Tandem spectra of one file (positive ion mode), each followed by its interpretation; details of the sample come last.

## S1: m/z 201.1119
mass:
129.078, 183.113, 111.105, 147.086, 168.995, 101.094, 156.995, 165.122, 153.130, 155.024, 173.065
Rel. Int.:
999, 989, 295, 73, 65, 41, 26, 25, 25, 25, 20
Best ion formula, uncertain: C10H17O4+. This scan alone may not settle the call. Some main peaks are unassigned, so the spectrum may be mixed. Retention 6.3 min.

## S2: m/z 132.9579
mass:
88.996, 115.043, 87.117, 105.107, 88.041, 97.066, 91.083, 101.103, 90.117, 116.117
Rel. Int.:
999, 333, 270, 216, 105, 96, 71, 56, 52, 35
Reads as inorganic or metal-containing ion. This scan alone may not settle the call. Retention 6.3 min.

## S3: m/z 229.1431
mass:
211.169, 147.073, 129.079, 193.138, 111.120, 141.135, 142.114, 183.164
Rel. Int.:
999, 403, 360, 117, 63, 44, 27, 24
The ion is C12H21O4+. This scan alone may not settle the call. Some main peaks are unassigned, so the spectrum may be mixed. Retention 6.3 min.

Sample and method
Source: Homo sapiens
Mass spectrometer: LTQ Orbitrap Velos (Thermo Scientific)
Preparation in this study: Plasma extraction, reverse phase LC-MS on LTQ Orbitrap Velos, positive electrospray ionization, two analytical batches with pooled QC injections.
Material: maternal plasma
Project: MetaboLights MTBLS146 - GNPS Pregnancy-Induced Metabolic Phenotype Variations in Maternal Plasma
Tags: Homo sapiens
